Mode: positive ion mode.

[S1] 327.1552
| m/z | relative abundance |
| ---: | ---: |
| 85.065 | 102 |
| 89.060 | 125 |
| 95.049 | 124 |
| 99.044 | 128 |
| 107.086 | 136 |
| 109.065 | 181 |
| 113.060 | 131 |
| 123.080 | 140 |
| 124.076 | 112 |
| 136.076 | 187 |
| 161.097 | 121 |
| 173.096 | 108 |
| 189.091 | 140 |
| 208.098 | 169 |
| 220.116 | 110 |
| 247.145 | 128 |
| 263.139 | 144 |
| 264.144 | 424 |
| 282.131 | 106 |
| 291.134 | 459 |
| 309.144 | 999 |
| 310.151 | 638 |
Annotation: Precursor loses H2O to 309.144, 2 H2O to 291.134, CH2O2 + H2O to 263.139, C8H13NO5 to 124.076. Low-mass fragments fit 136.076 C8H10NO+, 124.076 C7H10NO+, 123.080 C8H11O+, 113.060 C6H9O2+, 109.065 C7H9O+, 107.086 C8H11+, 99.044 C5H7O2+, 95.049 C6H7O+, 89.060 C4H9O2+, 85.065 C5H9O+. It comes off at 3.5 min.

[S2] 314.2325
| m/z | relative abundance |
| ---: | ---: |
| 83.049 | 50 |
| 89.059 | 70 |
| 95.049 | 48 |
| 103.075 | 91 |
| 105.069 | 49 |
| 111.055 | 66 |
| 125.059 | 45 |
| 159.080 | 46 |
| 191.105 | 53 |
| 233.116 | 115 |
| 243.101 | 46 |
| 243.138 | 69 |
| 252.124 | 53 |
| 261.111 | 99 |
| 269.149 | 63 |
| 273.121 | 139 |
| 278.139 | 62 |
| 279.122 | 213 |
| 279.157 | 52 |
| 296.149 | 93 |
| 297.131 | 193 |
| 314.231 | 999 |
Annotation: Low-mass fragments fit 111.055 C5H7N2O+, 105.069 C8H9+, 103.075 C5H11O2+, 95.049 C6H7O+, 89.059 C4H9O2+, 83.049 C5H7O+. It comes off at 3.6 min.

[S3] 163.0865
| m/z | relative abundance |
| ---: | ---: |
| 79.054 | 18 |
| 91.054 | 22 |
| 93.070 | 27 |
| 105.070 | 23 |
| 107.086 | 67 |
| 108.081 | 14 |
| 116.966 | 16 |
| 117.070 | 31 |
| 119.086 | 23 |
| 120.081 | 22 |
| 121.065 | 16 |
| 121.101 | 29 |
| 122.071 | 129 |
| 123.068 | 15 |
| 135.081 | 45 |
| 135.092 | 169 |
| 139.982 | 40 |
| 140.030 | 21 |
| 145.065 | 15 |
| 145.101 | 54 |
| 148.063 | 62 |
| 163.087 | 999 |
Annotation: Ion C9H11N2O+, likely [M+H]+ of C9H10N2O; structure open. Estimated probability 0.86. It comes off at 3.7 min.
Peak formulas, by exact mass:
- 163.087: C9H11N2O+ precursor
- 148.063: C8H8N2O+•
- 135.092: C8H11N2+ (loss of CO)
- 121.065: C8H9O+ (loss of CH2N2)
- 120.081: C8H10N+ (loss of HNCO)
- 108.081: C7H10N+ (loss of C2HNO)
- 107.086: C8H11+ (loss of CN2O)
- 105.070: C8H9+ (loss of CH2N2O)
- 93.070: C7H9+ (loss of C2H2N2O)
- 91.054: C7H7+ (loss of C2H4N2O)
- 79.054: C6H7+ (loss of C3H4N2O)

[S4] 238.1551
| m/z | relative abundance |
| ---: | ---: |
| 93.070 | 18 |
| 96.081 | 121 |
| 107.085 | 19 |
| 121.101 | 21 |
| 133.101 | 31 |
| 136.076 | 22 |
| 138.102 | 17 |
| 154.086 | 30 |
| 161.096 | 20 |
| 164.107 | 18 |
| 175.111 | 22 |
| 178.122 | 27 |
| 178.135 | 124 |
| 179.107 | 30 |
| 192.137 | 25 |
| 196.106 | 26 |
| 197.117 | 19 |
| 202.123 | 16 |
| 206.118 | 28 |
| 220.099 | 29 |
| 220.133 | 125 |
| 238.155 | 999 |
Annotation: Tentative composition C12H20N3O2+. Estimated probability 0.79. It comes off at 4.2 min.
Peak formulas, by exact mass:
- 238.155: C12H20N3O2+ precursor
- 179.107: C11H15O2+ (loss of CH5N3)
- 178.122: C11H16NO+ (loss of CH4N2O)
- 164.107: C10H14NO+ (loss of C2H6N2O)
- 161.096: C11H13O+ (loss of CH7N3O)
- 154.086: C8H12NO2+ (loss of C4H8N2)
- 138.102: C7H12N3+ (loss of C5H8O2)
- 136.076: C8H10NO+ (loss of C4H10N2O)
- 133.101: C10H13+ (loss of C2H7N3O2)
- 121.101: C9H13+ (loss of C3H7N3O2)
- 107.085: C8H11+ (loss of C4H9N3O2)
- 96.081: C6H10N+ (loss of C6H10N2O2)
- 93.070: C7H9+ (loss of C5H11N3O2)

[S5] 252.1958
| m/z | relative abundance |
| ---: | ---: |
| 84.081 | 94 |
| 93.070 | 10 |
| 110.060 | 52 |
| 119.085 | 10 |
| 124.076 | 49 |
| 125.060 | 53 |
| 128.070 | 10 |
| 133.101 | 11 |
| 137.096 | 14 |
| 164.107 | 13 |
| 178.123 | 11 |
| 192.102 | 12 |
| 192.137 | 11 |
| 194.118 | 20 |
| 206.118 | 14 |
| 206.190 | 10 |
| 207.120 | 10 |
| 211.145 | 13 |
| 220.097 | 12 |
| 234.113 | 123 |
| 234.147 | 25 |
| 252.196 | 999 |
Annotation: Tentative composition C15H26NO2+. Estimated probability 0.88. It comes off at 4.4 min.
Peak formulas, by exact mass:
- 252.196: C15H26NO2+ precursor
- 206.190: C14H24N+ (loss of CH2O2)
- 194.118: C11H16NO2+ (loss of C4H10)
- 192.137: C12H18NO+ (loss of C3H8O)
- 178.123: C11H16NO+ (loss of C4H10O)
- 164.107: C10H14NO+ (loss of C5H12O)
- 137.096: C9H13O+ (loss of C6H13NO)
- 133.101: C10H13+ (loss of C5H13NO2)
- 128.070: C6H10NO2+ (loss of C9H16)
- 125.060: C7H9O2+ (loss of C8H17N)
- 124.076: C7H10NO+ (loss of C8H16O)
- 119.085: C9H11+ (loss of C6H15NO2)
- 110.060: C6H8NO+ (loss of C9H18O)
- 93.070: C7H9+ (loss of C8H17NO2)
- 84.081: C5H10N+ (loss of C10H16O2)

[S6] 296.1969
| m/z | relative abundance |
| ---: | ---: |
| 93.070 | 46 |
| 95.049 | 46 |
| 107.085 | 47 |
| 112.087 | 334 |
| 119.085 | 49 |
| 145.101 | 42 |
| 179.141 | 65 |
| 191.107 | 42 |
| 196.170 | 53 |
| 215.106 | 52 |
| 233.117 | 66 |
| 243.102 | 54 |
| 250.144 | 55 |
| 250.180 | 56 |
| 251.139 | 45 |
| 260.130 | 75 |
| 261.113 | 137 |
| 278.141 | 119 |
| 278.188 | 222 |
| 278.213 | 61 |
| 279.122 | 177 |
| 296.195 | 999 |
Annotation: Precursor loses H2O to 278.188, C2H7N to 251.139. Low-mass fragments fit 145.101 C11H13+, 119.085 C9H11+, 112.087 C5H10N3+, 107.085 C8H11+, 95.049 C6H7O+, 93.070 C7H9+. It comes off at 4.5 min.

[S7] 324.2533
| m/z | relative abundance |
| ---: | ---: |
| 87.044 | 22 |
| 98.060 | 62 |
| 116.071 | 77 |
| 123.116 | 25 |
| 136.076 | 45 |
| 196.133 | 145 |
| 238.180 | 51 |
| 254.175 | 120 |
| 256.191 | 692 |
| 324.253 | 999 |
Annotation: Tentative composition C19H34NO3+. Estimated probability 0.89. It comes off at 4.6 min.
Peak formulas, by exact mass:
- 324.253: C19H34NO3+ precursor
- 256.191: C14H26NO3+ (loss of C5H8)
- 254.175: C14H24NO3+ (loss of C5H10)
- 238.180: C14H24NO2+ (loss of C5H10O)
- 196.133: C11H18NO2+ (loss of C8H16O)
- 136.076: C8H10NO+ (loss of C11H24O2)
- 116.071: C5H10NO2+
- 98.060: C5H8NO+

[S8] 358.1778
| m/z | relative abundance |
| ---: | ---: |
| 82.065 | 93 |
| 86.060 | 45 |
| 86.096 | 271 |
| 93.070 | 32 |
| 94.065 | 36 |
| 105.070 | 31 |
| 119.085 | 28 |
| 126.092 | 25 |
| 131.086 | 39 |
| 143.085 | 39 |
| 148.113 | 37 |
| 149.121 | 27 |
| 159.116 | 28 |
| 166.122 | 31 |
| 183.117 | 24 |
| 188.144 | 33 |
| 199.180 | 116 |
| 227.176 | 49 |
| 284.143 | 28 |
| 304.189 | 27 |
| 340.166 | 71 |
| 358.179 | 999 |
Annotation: Tentative composition C19H29KNO3+. This ion alone may not settle the call. Estimated probability 0.50. It comes off at 4.8 min.
Peak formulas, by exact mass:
- 358.179: C19H29KNO3+ precursor
- 188.144: C13H18N+ (loss of C6H11KO3)
- 183.117: C14H15+ (loss of C5H14KNO3)
- 166.122: C10H16NO+ (loss of C9H13KO2)
- 159.116: C12H15+ (loss of C7H14KNO3)
- 148.113: C10H14N+
- 143.085: C11H11+
- 131.086: C10H11+
- 126.092: C7H12NO+
- 119.085: C9H11+
- 105.070: C8H9+
- 94.065: C6H8N+
- 93.070: C7H9+
- 86.096: C5H12N+
- 86.060: C4H8NO+
- 82.065: C5H8N+

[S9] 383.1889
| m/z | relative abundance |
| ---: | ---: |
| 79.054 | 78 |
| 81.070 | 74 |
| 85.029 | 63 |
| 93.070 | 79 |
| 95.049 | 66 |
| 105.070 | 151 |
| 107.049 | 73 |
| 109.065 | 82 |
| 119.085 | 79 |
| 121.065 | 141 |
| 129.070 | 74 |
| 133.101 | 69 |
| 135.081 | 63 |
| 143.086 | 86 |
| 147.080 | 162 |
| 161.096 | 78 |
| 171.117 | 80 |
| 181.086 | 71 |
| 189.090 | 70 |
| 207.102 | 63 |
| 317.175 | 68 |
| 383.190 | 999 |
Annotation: Tentative composition C20H31O5S+. Estimated probability 0.54. It comes off at 4.8 min.
Peak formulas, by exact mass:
- 383.190: C20H31O5S+ precursor
- 317.175: C19H25O4+ (loss of CH6OS)
- 207.102: C12H15O3+ (loss of C8H16O2S)
- 189.090: C12H13O2+ (loss of C8H18O3S)
- 181.086: C10H13O3+
- 171.117: C13H15+
- 161.096: C11H13O+
- 147.080: C10H11O+
- 143.086: C11H11+
- 135.081: C9H11O+
- 133.101: C10H13+
- 129.070: C10H9+
- 121.065: C8H9O+
- 119.085: C9H11+
- 109.065: C7H9O+
- 107.049: C7H7O+
- 105.070: C8H9+
- 95.049: C6H7O+
- 93.070: C7H9+
- 85.029: C4H5O2+
- 81.070: C6H9+
- 79.054: C6H7+

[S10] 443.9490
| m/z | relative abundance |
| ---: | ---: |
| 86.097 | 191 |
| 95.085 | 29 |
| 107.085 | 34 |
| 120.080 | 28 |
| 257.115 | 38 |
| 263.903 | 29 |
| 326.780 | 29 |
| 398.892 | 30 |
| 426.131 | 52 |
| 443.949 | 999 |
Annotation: Precursor loses C2H7N to 398.892. Low-mass fragments fit 107.085 C8H11+, 95.085 C7H11+, 86.097 C5H12N+. It comes off at 4.9 min.

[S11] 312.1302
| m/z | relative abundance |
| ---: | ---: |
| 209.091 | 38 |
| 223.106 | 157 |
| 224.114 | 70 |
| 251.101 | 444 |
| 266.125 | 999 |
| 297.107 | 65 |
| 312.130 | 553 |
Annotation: Tentative composition C12H18N5O5+. Estimated probability 0.69. It comes off at 6.4 min.
Peak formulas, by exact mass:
- 312.130: C12H18N5O5+ precursor
- 266.125: C11H16N5O3+ (loss of CH2O2)
- 251.101: C10H13N5O3+•
- 224.114: C9H14N5O2+ (loss of C3H4O3)
- 223.106: C9H13N5O2+•

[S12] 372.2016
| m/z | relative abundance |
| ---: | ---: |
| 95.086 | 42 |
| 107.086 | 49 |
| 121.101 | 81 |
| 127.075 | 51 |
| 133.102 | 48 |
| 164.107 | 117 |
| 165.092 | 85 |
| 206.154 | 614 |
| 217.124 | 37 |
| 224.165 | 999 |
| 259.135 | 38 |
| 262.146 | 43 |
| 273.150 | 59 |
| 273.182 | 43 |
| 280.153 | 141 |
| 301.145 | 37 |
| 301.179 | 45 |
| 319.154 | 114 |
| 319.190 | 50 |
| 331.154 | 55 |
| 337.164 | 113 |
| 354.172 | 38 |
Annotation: Tentative composition C18H30NO7+. Estimated probability 0.88. It comes off at 6.9 min.
Peak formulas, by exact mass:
- 337.164: C18H25O6+ (loss of H2O + NH3)
- 319.154: C18H23O5+ (loss of 2 H2O + NH3)
- 224.165: C13H22NO2+ (loss of C5H8O5)
- 206.154: C13H20NO+ (loss of C5H10O6)
- 165.092: C10H13O2+
- 164.107: C10H14NO+
- 133.102: C10H13+
- 127.075: C7H11O2+
- 121.101: C9H13+
- 107.086: C8H11+
- 95.086: C7H11+

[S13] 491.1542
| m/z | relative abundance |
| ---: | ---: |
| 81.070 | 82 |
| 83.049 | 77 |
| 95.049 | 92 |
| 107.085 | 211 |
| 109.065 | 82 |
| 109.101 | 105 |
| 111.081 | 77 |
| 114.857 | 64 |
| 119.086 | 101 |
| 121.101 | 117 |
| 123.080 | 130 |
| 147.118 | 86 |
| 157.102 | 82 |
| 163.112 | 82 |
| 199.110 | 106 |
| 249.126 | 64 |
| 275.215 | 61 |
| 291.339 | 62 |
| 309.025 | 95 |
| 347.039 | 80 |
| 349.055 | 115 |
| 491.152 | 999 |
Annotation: Low-mass fragments fit 163.112 C11H15O+, 157.102 C12H13+, 123.080 C8H11O+, 121.101 C9H13+, 119.086 C9H11+, 109.101 C8H13+, 109.065 C7H9O+, 107.085 C8H11+, 95.049 C6H7O+, 83.049 C5H7O+, 81.070 C6H9+. It comes off at 7.5 min.

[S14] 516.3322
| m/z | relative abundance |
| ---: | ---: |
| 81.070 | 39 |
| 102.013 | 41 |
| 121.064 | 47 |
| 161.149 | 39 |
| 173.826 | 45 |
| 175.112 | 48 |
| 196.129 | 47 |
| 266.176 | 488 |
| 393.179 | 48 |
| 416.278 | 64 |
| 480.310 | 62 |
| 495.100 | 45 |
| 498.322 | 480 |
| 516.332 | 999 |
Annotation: Tentative composition C30H46NO6+. Estimated probability 0.68. It comes off at 7.9 min.
Peak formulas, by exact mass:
- 516.332: C30H46NO6+ precursor
- 498.322: C30H44NO5+ (loss of H2O)
- 266.176: C15H24NO3+
- 175.112: C12H15O+
- 121.064: C8H9O+
- 81.070: C6H9+

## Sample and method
Source given for the study: environmental samples
Acquired on: Q Exactive
Setting: oxycline
Material: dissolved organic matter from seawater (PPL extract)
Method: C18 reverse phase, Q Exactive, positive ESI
Extract: solid phase extraction (PPL), methanol
Title: Lab ETNP 2017 and 2018
Repository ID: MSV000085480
